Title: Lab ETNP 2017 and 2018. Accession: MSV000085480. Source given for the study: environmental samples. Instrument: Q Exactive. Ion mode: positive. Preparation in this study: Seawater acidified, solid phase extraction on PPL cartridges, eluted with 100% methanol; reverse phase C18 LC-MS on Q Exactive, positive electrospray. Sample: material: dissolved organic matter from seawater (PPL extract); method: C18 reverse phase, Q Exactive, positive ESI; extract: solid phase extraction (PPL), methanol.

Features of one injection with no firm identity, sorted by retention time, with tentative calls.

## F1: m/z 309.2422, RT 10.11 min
strong (>30%): 95.0854 [C7H11+] 121.1013 [C9H13+] 133.1012 [C10H13+] 277.2157 [C18H29O2+] 291.1965 309.2435 [precursor]
medium (5-30%): 81.0701 [C6H9+] 93.0699 [C7H9+] 99.0805 [C6H11O+] 107.0855 [C8H11+] 109.1012 [C8H13+] 119.0856 [C9H11+] 147.1164 [C11H15+] 151.1116 [C10H15O+] 161.0962 [C11H13O+] 165.1276 [C11H17O+] 175.1115 235.1315
Result: Ion C19H33O3+, likely [M+H]+ of C19H32O3; structure open. Confidence 0.83.

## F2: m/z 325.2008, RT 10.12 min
strong (>30%): 209.1173 [C12H17O3+] 237.1122 [C13H17O4+]
medium (5-30%): 111.0441 [C6H7O2+] 153.0547 [C8H9O3+] 181.0495 [C9H9O4+] 191.1065 [C12H15O2+] 269.1384 [C14H21O5+] 293.1767
Result: Ion C18H29O5+, likely [M+H]+ of C18H28O5; structure open. Confidence 0.84.

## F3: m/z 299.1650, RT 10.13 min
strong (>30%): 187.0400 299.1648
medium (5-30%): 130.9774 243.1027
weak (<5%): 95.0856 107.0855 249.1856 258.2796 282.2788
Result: Tentative composition C19H23O3+.

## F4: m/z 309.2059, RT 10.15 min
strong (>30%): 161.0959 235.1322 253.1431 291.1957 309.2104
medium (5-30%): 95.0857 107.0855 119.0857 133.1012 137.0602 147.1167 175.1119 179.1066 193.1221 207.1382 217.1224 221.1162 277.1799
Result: Losses from the precursor: H2O to 291.1957, CH4O to 277.1799, C4H8 to 253.1431. Low-mass fragments fit 147.1167 C11H15+, 137.0602 C8H9O2+, 133.1012 C10H13+, 119.0857 C9H11+, 107.0855 C8H11+, 95.0857 C7H11+. Formula: undetermined. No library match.

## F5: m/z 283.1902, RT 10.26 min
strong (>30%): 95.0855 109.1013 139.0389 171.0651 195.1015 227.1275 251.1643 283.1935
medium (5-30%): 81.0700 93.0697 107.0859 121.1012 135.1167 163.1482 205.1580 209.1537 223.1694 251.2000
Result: Losses from the precursor: CH4O to 251.1643, C4H8 to 227.1275, C2H4O2 to 223.1694. Candidate ion formulas, none certain: C16H27O4+, score 0.87. If right, neutral C16H26O4, [M+H]+. If C16H27O4+: main product ions: 251.1643 C15H23O3+, 227.1275 C12H19O4+, 223.1694 C14H23O2+, 209.1537 C13H21O2+, 205.1580 C14H21O+, 195.1015 C11H15O3+, 171.0651 C8H11O4+, 163.1482 C12H19+, 139.0389 C7H7O3+, 135.1167 C10H15+, 121.1012 C9H13+, 109.1013 C8H13+, 107.0859 C8H11+, 95.0855 C7H11+, 93.0697 C7H9+, 81.0700 C6H9+. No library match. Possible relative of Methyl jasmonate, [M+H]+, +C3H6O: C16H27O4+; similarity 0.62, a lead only.

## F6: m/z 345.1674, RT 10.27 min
strong (>30%): 289.1046 [C14H18NaO5+]
medium (5-30%): 95.0854 [C7H11+] 268.2272 285.1849 313.1799 327.1953 345.1674 [precursor]
weak (<5%): 81.0700 [C6H9+] 107.0858 [C8H11+] 109.1012 [C8H13+] 121.1011 [C9H13+] 267.1748
Result: Ion C18H26NaO5+, likely [M+Na]+ of C18H26O5; structure open. Another ion of the same compound would help confirm this. Confidence 0.75.

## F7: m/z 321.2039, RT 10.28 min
strong (>30%): 321.2043 [precursor]
medium (5-30%): 107.0856 [C8H11+] 109.1011 [C8H13+] 123.1167 [C9H15+] 149.1325 [C11H17+] 289.2267 303.2321
weak (<5%): 81.0698 [C6H9+] 95.0855 [C7H11+] 119.0857 [C9H11+] 121.1012 [C9H13+] 133.1012 [C10H13+] 135.1171 [C10H15+] 173.1331 [C13H17+] 261.1855 [C17H25O2+] 261.2341 289.1799 303.1958
Result: Tentative composition C17H30NaO4+. Another ion of the same compound would help confirm this. Confidence 0.67.

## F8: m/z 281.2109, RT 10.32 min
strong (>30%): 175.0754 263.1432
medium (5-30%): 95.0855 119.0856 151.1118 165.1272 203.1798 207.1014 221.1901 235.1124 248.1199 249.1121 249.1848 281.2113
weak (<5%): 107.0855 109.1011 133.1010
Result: Tentative composition C17H29O3+. Much of the strong signal is not assigned to this ion.
